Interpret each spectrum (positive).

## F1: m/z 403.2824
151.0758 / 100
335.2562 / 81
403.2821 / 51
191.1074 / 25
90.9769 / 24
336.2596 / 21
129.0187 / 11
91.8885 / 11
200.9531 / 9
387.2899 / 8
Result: Ion formula probably C23H40NaO4+. Another ion of the same compound would help confirm this. Retention time: 6.2 min.
Peak formulas, by exact mass: 129.0187 = C5H5O4+ | 151.0758 = C9H11O2+ | 191.1074 = C12H15O2+ | 335.2562 = C19H36NaO3+ loss of C4H4O | 403.2821 = C23H40NaO4+ (precursor)

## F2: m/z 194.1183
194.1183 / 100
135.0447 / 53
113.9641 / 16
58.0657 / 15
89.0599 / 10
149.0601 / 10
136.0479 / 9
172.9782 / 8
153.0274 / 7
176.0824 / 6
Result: Ion C11H16NO2+, likely [M+H]+ of C11H15NO2; structure open. Retention time: 6.2 min.
Candidates for C11H15NO2 [M+H]+, with the chance of each: 1,3-Benzodioxolylbutanamine, CCC(N)Cc1ccc2c(c1)OCO2 (0.07) | CNC(C)Cc1cccc(C(=O)O)c1 (in silico) (0.03) | something else (0.90)
Peak formulas, by exact mass: 58.0657 = C3H8N+ loss of C8H8O2 | 135.0447 = C8H7O2+ loss of C3H9N | 149.0601 = C9H9O2+ loss of C2H7N | 194.1183 = C11H16NO2+ (precursor)

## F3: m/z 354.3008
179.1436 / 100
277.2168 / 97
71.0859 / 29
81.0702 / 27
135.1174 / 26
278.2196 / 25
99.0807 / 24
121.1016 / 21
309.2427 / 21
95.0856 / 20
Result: A weak lead: FA 20:3;O methyl ester, C21H36O3, [M+NH4]+. Retention time: 6.3 min.
Peak formulas, by exact mass: 71.0859 = C5H11+ | 81.0702 = C6H9+ | 95.0856 = C7H11+ | 99.0807 = C6H11O+ | 121.1016 = C9H13+ | 135.1174 = C10H15+ | 179.1436 = C12H19O+ loss of C9H21NO2 | 277.2168 = C18H29O2+ loss of C3H11NO | 309.2427 = C19H33O3+ loss of C2H7N

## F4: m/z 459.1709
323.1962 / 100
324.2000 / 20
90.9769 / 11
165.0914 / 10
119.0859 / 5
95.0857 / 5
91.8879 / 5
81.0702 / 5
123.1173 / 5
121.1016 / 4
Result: Fragments with one fitting formula: 119.0859 C9H11+, 95.0857 C7H11+, 81.0702 C6H9+. No confident formula. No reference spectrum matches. Retention time: 6.3 min.

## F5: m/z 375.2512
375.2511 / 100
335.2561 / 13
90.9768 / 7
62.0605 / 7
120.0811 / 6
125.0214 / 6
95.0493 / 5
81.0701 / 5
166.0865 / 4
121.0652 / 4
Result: Fragments with one fitting formula: 121.0652 C8H9O+, 120.0811 C8H10N+, 95.0493 C6H7O+, 81.0701 C6H9+, 62.0605 C2H8NO+. Possible markers: 120.0811 (phenylalanine immonium). No confident formula. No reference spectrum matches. Retention time: 6.3 min.

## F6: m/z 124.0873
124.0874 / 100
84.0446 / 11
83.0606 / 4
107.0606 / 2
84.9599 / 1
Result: Ion formula C6H10N3+; adduct and structure open. Retention time: 6.3 min.

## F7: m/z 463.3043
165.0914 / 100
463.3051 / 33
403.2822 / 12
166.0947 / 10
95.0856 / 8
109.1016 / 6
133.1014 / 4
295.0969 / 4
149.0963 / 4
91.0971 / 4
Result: Ion C25H44NaO6+, likely [M+Na]+ of C25H44O6; structure open. Another ion of the same compound would help confirm this. Retention time: 6.2 min.
Peak formulas, by exact mass: 95.0856 = C7H11+ | 109.1016 = C8H13+ | 133.1014 = C10H13+ | 149.0963 = C10H13O+ | 165.0914 = C10H13O2+ | 403.2822 = C23H40NaO4+ loss of C2H4O2 | 463.3051 = C25H44NaO6+ (precursor)

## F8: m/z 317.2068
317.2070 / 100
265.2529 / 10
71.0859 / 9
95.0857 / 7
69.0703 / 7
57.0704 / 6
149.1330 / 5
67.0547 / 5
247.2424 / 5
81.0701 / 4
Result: Fragments with one fitting formula: 149.1330 C11H17+, 95.0857 C7H11+, 81.0701 C6H9+, 71.0859 C5H11+, 69.0703 C5H9+, 67.0547 C5H7+, 57.0704 C4H9+. No confident formula. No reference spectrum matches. Retention time: 6.3 min.

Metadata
Species: Homo sapiens
Acquired on: Q Exactive
Method: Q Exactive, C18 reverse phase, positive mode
Material form: aqueous
Material: feces
Treatment: omnivore diet
Extract: methanol-water (1:1)
Dataset: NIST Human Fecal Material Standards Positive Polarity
